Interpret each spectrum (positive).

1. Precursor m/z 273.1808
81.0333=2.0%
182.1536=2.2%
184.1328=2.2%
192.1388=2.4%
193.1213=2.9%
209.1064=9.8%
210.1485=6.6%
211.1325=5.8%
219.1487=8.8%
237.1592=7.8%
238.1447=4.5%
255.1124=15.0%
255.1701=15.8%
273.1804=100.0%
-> Ion formula probably C13H25N2O4+. Elutes at 144 s.
Peak formulas, by exact mass: 81.0333 = C5H5O+ loss of C8H20N2O3 | 182.1536 = C11H20NO+ loss of C2H5NO3 | 184.1328 = C10H18NO2+ loss of C3H7NO2 | 192.1388 = C12H18NO+ loss of CH7NO3 | 193.1213 = C12H17O2+ loss of CH8N2O2 | 210.1485 = C12H20NO2+ loss of CH5NO2 | 211.1325 = C12H19O3+ loss of CH6N2O | 219.1487 = C13H19N2O+ loss of 3 H2O | 237.1592 = C13H21N2O2+ loss of 2 H2O | 255.1701 = C13H23N2O3+ loss of H2O | 273.1804 = C13H25N2O4+ (precursor)

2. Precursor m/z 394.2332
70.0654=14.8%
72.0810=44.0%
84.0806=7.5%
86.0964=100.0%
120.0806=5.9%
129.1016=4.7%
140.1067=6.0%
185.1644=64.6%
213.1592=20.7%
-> Likely formula C20H31N3O5 ([M+H]+, ion C20H32N3O5+). Likely class: Polypeptides. Elutes at 143 s.
Peak formulas, by exact mass: 70.0654 = C4H8N+ | 72.0810 = C4H10N+ | 84.0806 = C5H10N+ | 86.0964 = C5H12N+ | 120.0806 = C8H10N+ | 129.1016 = C6H13N2O+ | 140.1067 = C8H14NO+ | 185.1644 = C10H21N2O+ | 213.1592 = C11H21N2O2+ loss of C9H11NO3
Candidates for C20H31N3O5 [M+H]+, with the chance of each: Ile-Val-Tyr, CCC(C)C(N)C(=O)NC(C(=O)NC(Cc1ccc(O)cc1)C(=O)O)C(C)C, p=0.06 | Val-Ile-Tyr, CCC(C)C(NC(=O)C(N)C(C)C)C(=O)NC(Cc1ccc(O)cc1)C(=O)O, p=0.05 | not listed, p=0.89

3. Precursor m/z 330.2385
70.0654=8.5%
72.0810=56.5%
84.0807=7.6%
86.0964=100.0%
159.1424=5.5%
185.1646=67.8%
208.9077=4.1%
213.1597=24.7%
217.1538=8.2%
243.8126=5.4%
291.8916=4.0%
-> Likely formula C16H31N3O4 ([M+H]+, ion C16H32N3O4+). Elutes at 147 s.
Peak formulas, by exact mass: 70.0654 = C4H8N+ | 72.0810 = C4H10N+ | 84.0807 = C5H10N+ | 86.0964 = C5H12N+ | 185.1646 = C10H21N2O+ loss of C6H11NO3 | 213.1597 = C11H21N2O2+ loss of C5H11NO2 | 217.1538 = C10H21N2O3+ loss of C6H11NO
Candidates for C16H31N3O4 [M+H]+, with the chance of each: Leu-Val-Val, CC(C)CC(N)C(=O)NC(C(=O)NC(C(=O)O)C(C)C)C(C)C, p=0.11 | Ile-Val-Val, CCC(C)C(N)C(=O)NC(C(=O)NC(C(=O)O)C(C)C)C(C)C, p=0.05 | Val-Ile-Val, CCC(C)C(NC(=O)C(N)C(C)C)C(=O)NC(C(=O)O)C(C)C, p=0.05 | Val-Leu-Val, CC(C)CC(NC(=O)C(N)C(C)C)C(=O)NC(C(=O)O)C(C)C, p=0.03 | not listed, p=0.76

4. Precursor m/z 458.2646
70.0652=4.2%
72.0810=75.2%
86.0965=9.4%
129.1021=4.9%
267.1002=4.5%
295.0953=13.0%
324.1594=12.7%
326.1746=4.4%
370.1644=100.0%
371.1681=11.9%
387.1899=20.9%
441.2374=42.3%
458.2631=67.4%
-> Ion formula probably C25H36N3O5+. A better scan would help confirm this. Elutes at 147 s.
Peak formulas, by exact mass: 70.0652 = C4H8N+ | 72.0810 = C4H10N+ | 86.0965 = C5H12N+ | 129.1021 = C6H13N2O+ | 324.1594 = C20H22NO3+ loss of C5H14N2O2 | 326.1746 = C20H24NO3+ loss of C5H12N2O2 | 370.1644 = C21H24NO5+ loss of C4H12N2 | 387.1899 = C21H27N2O5+ loss of C4H9N | 441.2374 = C25H33N2O5+ loss of NH3 | 458.2631 = C25H36N3O5+ (precursor)

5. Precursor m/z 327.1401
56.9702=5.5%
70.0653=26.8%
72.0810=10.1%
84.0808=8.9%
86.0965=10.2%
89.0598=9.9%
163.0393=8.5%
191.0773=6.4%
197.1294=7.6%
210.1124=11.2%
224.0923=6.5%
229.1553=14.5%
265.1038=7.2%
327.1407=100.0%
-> Low-mass fragments fit 89.0598 C4H9O2+, 86.0965 C5H12N+, 84.0808 C5H10N+, 72.0810 C4H10N+, 70.0653 C4H8N+. Commonly read as 89.0598 (polyethylene glycol unit), 86.0965 (leucine or isoleucine immonium), 84.0808 (lysine or pipecolate immonium), though other structures fit. Elutes at 140 s.

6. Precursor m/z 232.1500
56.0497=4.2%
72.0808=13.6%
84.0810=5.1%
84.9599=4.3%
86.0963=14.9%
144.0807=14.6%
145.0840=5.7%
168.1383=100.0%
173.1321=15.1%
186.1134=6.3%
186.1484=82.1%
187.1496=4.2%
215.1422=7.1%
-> Low-mass fragments fit 84.0810 C5H10N+. Elutes at 141 s.

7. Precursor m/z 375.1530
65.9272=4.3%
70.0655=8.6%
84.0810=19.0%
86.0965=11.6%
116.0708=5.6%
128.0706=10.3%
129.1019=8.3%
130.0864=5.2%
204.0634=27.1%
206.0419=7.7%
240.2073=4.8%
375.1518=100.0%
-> Low-mass fragments fit 130.0864 C6H12NO2+, 129.1019 C6H13N2O+, 128.0706 C6H10NO2+, 116.0708 C5H10NO2+, 86.0965 C5H12N+, 84.0810 C5H10N+, 70.0655 C4H8N+. Commonly read as 86.0965 (leucine or isoleucine immonium), 84.0810 (lysine or pipecolate immonium), 70.0655 (proline immonium), though other structures fit. Elutes at 146 s.

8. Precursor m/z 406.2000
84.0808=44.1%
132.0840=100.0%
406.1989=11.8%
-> Ion formula probably C17H32N3O6S+. Elutes at 137 s.
Peak formulas, by exact mass: 84.0808 = C5H10N+ | 132.0840 = C6H14NS+ | 406.1989 = C17H32N3O6S+ (precursor)
Candidates for C17H31N3O6S [M+H]+, with the chance of each: CSCCC(C(=O)NC(CCC(=O)O)C(=O)NC(C(=O)O)C(C)C)N(C)C (in silico), p=0.13 | not listed, p=0.87

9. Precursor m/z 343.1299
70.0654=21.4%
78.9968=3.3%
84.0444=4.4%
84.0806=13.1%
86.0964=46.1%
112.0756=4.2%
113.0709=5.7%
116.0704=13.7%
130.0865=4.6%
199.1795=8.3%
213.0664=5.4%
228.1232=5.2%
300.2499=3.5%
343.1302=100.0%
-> Low-mass fragments fit 130.0865 C6H12NO2+, 116.0704 C5H10NO2+, 113.0709 C5H9N2O+, 112.0756 C6H10NO+, 86.0964 C5H12N+, 84.0806 C5H10N+, 84.0444 C4H6NO+, 70.0654 C4H8N+. Commonly read as 86.0964 (leucine or isoleucine immonium), 84.0806 (lysine or pipecolate immonium), 70.0654 (proline immonium), though other structures fit. Elutes at 148 s.

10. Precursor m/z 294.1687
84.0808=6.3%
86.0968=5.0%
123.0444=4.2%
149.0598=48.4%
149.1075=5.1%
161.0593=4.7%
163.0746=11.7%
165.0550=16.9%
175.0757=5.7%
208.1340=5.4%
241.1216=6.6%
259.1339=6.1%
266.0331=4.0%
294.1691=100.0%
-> Ion formula probably C16H24NO4+. Elutes at 142 s.
Peak formulas, by exact mass: 84.0808 = C5H10N+ | 86.0968 = C5H12N+ | 123.0444 = C7H7O2+ loss of C9H17NO2 | 149.0598 = C9H9O2+ loss of C7H15NO2 | 161.0593 = C10H9O2+ loss of C6H15NO2 | 163.0746 = C10H11O2+ loss of C6H13NO2 | 165.0550 = C9H9O3+ loss of C7H15NO | 175.0757 = C11H11O2+ loss of C5H13NO2 | 208.1340 = C12H18NO2+ loss of C4H6O2 | 241.1216 = C16H17O2+ loss of 2 H2O + NH3 | 259.1339 = C16H19O3+ loss of H2O + NH3 | 294.1691 = C16H24NO4+ (precursor)

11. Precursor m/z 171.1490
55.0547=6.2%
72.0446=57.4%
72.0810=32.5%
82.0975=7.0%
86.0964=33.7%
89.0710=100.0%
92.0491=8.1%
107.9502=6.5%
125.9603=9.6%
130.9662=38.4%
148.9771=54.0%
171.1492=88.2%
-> Tentatively 3-Cyclohexyl-1,1-dimethylurea, CN(C)C(=O)NC1CCCCC1 (C9H18N2O, [M+H]+). Elutes at 140 s.
Peak formulas, by exact mass: 55.0547 = C4H7+ loss of C5H12N2O | 72.0446 = C3H6NO+ loss of C6H13N | 72.0810 = C4H10N+ loss of C5H9NO | 86.0964 = C5H12N+ loss of C4H7NO | 89.0710 = C3H9N2O+ loss of C6H10 | 92.0491 = C6H6N+ loss of C3H13NO | 171.1492 = C9H19N2O+ (precursor)
Candidates for C9H18N2O [M+H]+, with the chance of each: 3-Cyclohexyl-1,1-dimethylurea, CN(C)C(=O)NC1CCCCC1, p=0.57 | not listed, p=0.43

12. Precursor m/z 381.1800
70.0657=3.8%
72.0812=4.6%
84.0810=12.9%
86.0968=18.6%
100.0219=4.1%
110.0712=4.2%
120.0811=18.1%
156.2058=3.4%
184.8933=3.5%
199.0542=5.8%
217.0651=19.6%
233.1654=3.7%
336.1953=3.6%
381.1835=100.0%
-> Formula candidates: C22H25N2O4+ (score 0.85, explains 67%). The first would be C22H24N2O4 as [M+H]+. Under C22H25N2O4+: assigned ions: 233.1654 C14H21N2O+, 217.0651 C16H9O+, 120.0811 C8H10N+, 86.0968 C5H12N+, 84.0810 C5H10N+, 72.0812 C4H10N+, 70.0657 C4H8N+. Elutes at 139 s.

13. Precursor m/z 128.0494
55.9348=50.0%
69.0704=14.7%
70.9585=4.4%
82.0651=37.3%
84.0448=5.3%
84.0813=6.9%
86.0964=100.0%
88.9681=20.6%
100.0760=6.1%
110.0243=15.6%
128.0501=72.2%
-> The ion is C9H6N+. Another ion of the same compound would help confirm this. Some main peaks are unassigned, so the spectrum may be mixed. Elutes at 137 s.

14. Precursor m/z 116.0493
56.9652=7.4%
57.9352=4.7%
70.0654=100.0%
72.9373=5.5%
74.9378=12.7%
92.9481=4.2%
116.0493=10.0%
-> Ion formula probably C8H6N+. May be an in-source fragment. Some main peaks are unassigned, so the spectrum may be mixed. Elutes at 140 s.

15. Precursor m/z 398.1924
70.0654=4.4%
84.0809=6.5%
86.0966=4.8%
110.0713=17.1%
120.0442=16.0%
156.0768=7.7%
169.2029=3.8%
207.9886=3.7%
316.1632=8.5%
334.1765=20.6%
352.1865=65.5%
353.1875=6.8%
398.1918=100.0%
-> Tentatively the lipid LPC 8:1;O (C16H32NO8P, [M+H]+). A better scan would help confirm this. Elutes at 133 s.
Peak formulas, by exact mass: 70.0654 = C4H8N+ | 84.0809 = C5H10N+ | 86.0966 = C5H12N+ | 120.0442 = C7H6NO+ | 334.1765 = C15H29NO5P+ loss of CH2O2 + H2O | 352.1865 = C15H31NO6P+ loss of CH2O2 | 398.1918 = C16H33NO8P+ (precursor)

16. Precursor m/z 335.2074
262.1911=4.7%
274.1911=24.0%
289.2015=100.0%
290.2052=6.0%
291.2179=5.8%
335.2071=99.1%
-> Formula candidates: C17H27N4O3+ (score 0.87, explains 79%); C16H31O7+ (score 0.13, explains 39%). The first would be C17H26N4O3 as [M+H]+. Under C17H27N4O3+: peaks explained: 291.2179 C16H27N4O+, 289.2015 C16H25N4O+, 274.1911 C16H24N3O+, 262.1911 C15H24N3O+. Neutral losses: CH2O2 to 289.2015. Elutes at 139 s.

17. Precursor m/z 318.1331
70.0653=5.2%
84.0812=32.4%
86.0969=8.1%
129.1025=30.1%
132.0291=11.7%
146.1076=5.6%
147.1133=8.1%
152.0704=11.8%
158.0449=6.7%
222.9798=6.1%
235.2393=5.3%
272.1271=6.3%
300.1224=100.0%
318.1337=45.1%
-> Ion formula probably C17H20NO5+. A better scan would help confirm this. Elutes at 131 s.
Peak formulas, by exact mass: 70.0653 = C4H8N+ | 84.0812 = C5H10N+ | 86.0969 = C5H12N+ | 132.0291 = C4H6NO4+ loss of C13H14O | 152.0704 = C8H10NO2+ loss of C9H10O3 | 158.0449 = C6H8NO4+ loss of C11H12O | 272.1271 = C16H18NO3+ loss of CH2O2 | 300.1224 = C17H18NO4+ loss of H2O | 318.1337 = C17H20NO5+ (precursor)

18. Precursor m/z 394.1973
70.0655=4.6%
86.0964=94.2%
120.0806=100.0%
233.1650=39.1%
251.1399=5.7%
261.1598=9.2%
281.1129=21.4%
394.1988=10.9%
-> [M+H]+ of C19H27N3O6; a weak lead is Ile-Phe-Asp, CCC(C)C(N)C(=O)NC(Cc1ccccc1)C(=O)NC(CC(=O)O)C(=O)O or something close to it. Likely class: Carboxylic acids and derivatives. Elutes at 132 s.
Peak formulas, by exact mass: 70.0655 = C4H8N+ | 86.0964 = C5H12N+ | 120.0806 = C8H10N+ | 233.1650 = C14H21N2O+ loss of C5H7NO5 | 251.1399 = C13H19N2O3+ loss of C6H9NO3 | 261.1598 = C15H21N2O2+ loss of C4H7NO4 | 281.1129 = C13H17N2O5+ loss of C6H11NO | 394.1988 = C19H28N3O6+ (precursor)
Candidates for C19H27N3O6 [M+H]+, with the chance of each: Ile-Phe-Asp, CCC(C)C(N)C(=O)NC(Cc1ccccc1)C(=O)NC(CC(=O)O)C(=O)O, p=0.51 | Leu-Phe-Asp, CC(C)CC(N)C(=O)NC(Cc1ccccc1)C(=O)NC(CC(=O)O)C(=O)O, p=0.09 | not listed, p=0.40

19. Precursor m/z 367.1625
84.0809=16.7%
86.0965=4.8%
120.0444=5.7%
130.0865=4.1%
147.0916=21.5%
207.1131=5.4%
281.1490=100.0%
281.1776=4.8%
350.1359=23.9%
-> Ion formula probably C16H23N4O6+. A better scan would help confirm this. Elutes at 136 s.
Peak formulas, by exact mass: 84.0809 = C5H10N+ | 86.0965 = C5H12N+ | 120.0444 = C7H6NO+ | 130.0865 = C6H12NO2+ | 147.0916 = C9H11N2+ | 207.1131 = C11H15N2O2+ loss of C5H8N2O4 | 281.1490 = C14H21N2O4+ loss of C2H2N2O2 | 350.1359 = C16H20N3O6+ loss of NH3

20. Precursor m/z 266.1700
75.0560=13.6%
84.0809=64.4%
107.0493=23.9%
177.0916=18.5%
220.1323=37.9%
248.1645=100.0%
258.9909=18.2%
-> Low-mass fragments fit 84.0809 C5H10N+. Commonly read as 84.0809 (lysine or pipecolate immonium), though other structures fit. Elutes at 134 s.

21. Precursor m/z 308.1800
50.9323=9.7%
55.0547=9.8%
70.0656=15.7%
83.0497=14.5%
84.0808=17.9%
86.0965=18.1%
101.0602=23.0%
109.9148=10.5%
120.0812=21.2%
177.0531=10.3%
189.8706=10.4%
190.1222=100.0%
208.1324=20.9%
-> Low-mass fragments fit 120.0812 C8H10N+, 101.0602 C5H9O2+, 86.0965 C5H12N+, 84.0808 C5H10N+, 83.0497 C5H7O+, 70.0656 C4H8N+, 55.0547 C4H7+. Commonly read as 120.0812 (phenylalanine immonium), 86.0965 (leucine or isoleucine immonium), 84.0808 (lysine or pipecolate immonium), though other structures fit. Elutes at 146 s.

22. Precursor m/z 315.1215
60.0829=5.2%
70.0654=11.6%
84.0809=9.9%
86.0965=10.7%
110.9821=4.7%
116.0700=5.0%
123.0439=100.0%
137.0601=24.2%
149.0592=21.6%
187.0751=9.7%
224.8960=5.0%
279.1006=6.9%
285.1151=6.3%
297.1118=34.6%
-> Formula candidates: C13H20ClN4O3+ (score 0.16, explains 79%). Neutral losses: H2O to 297.1118. Low-mass fragments fit 137.0601 C8H9O2+, 123.0439 C7H7O2+, 116.0700 C5H10NO2+, 86.0965 C5H12N+, 84.0809 C5H10N+, 70.0654 C4H8N+. Elutes at 145 s.

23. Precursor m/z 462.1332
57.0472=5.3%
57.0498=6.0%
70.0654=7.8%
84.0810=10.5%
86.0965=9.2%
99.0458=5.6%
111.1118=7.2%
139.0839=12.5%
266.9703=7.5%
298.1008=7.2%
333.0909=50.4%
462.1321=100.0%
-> Tentatively CCN1CC(C)n2c(c(O)c3c(=O)n(Cc4ccc(F)c(Cl)c4)nc(C(=O)NC)c32)C1=O (C21H21ClFN5O4, [M+H]+). Elutes at 141 s.
Peak formulas, by exact mass: 70.0654 = C4H8N+ | 84.0810 = C5H10N+ | 86.0965 = C5H12N+ | 298.1008 = C15H18ClFNO2+ loss of C6H4N4O2 | 333.0909 = C16H15ClFN4O+ loss of C5H7NO3 | 462.1321 = C21H22ClFN5O4+ (precursor)
Candidates for C21H21ClFN5O4 [M+H]+, with the chance of each: CCN1CC(C)n2c(c(O)c3c(=O)n(Cc4ccc(F)c(Cl)c4)nc(C(=O)NC)c32)C1=O, p=0.70 | not listed, p=0.30

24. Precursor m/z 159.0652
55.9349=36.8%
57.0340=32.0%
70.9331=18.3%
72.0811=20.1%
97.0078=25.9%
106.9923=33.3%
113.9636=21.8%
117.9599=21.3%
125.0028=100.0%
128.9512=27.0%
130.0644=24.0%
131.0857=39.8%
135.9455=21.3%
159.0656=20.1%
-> Low-mass fragments fit 130.0644 C9H8N+, 57.0340 C3H5O+. Commonly read as 130.0644 (indole methylene), though other structures fit. Elutes at 133 s.

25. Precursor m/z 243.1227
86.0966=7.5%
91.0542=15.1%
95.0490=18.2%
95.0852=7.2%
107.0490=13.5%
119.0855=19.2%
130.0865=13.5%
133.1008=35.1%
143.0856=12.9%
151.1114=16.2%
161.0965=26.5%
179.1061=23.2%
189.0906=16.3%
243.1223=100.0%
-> Neutral losses: 3 H2O to 189.0906, CH2O2 + H2O to 179.1061. Low-mass fragments fit 151.1114 C10H15O+, 133.1008 C10H13+, 119.0855 C9H11+, 107.0490 C7H7O+, 95.0852 C7H11+, 95.0490 C6H7O+, 91.0542 C7H7+, 86.0966 C5H12N+. Commonly read as 91.0542 (benzyl or tropylium), 86.0966 (leucine or isoleucine immonium), though other structures fit. Elutes at 145 s.

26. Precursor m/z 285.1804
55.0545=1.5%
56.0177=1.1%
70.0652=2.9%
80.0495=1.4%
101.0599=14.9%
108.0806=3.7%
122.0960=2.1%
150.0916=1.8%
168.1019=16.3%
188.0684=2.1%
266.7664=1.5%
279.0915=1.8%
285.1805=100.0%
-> Ion formula probably C14H25N2O4+. Elutes at 138 s.
Peak formulas, by exact mass: 55.0545 = C4H7+ | 70.0652 = C4H8N+ | 80.0495 = C5H6N+ | 101.0599 = C5H9O2+ loss of C9H16N2O2 | 108.0806 = C7H10N+ loss of C7H15NO4 | 122.0960 = C8H12N+ loss of C6H13NO4 | 150.0916 = C9H12NO+ loss of C5H13NO3 | 168.1019 = C9H14NO2+ loss of C5H11NO2 | 285.1805 = C14H25N2O4+ (precursor)
Candidates for C14H24N2O4 [M+H]+, with the chance of each: O=C(O)CCCCN=CCCC=NCCCCC(=O)O (in silico), p=0.13 | not listed, p=0.87

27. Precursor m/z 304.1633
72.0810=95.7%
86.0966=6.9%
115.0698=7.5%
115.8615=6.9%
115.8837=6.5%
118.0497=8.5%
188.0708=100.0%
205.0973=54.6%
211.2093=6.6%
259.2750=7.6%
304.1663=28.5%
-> Likely Val-trp, CC(C)C(N)C(=O)NC(Cc1c[nH]c2ccccc12)C(=O)O or a close isomer (C16H21N3O3, [M+H]+). Likely class: Carboxylic acids and derivatives. Elutes at 143 s.
Peak formulas, by exact mass: 72.0810 = C4H10N+ | 86.0966 = C5H12N+ | 118.0497 = C4H8NO3+ loss of C12H14N2 | 188.0708 = C11H10NO2+ loss of C5H12N2O | 205.0973 = C11H13N2O2+ loss of C5H9NO | 304.1663 = C16H22N3O3+ (precursor)
Candidates for C16H21N3O3 [M+H]+, with the chance of each: Val-trp, CC(C)C(N)C(=O)NC(Cc1c[nH]c2ccccc12)C(=O)O, p=0.86 | not listed, p=0.14

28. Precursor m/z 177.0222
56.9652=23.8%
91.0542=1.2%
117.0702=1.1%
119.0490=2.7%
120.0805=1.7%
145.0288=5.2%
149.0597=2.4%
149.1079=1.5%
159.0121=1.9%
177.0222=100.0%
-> Probably not a sample metabolite as such: calcium adduct ion, CaC8H9O2+. Elutes at 149 s.

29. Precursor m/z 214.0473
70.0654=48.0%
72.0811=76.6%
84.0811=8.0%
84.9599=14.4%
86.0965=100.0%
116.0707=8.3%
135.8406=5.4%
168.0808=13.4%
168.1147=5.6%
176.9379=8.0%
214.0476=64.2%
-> Ion formula probably C10H9NNaO3+. Another ion of the same compound would help confirm this. Some main peaks are unassigned, so the spectrum may be mixed. Elutes at 138 s.

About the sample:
Source: Mus musculus
Instrument: Q Exactive
This injection: time: pre sleep deprivation; method: C18 reverse phase, positive mode, Q Exactive; latitude and longitude as deposited: 42.06 N, 87.67 W; sleep: ad libitum; material: stool; treatment: BBS (control); strain: C57BL/6N; extract: methanol-water (1:1)
Title: ONR Primary - Stool
Accession: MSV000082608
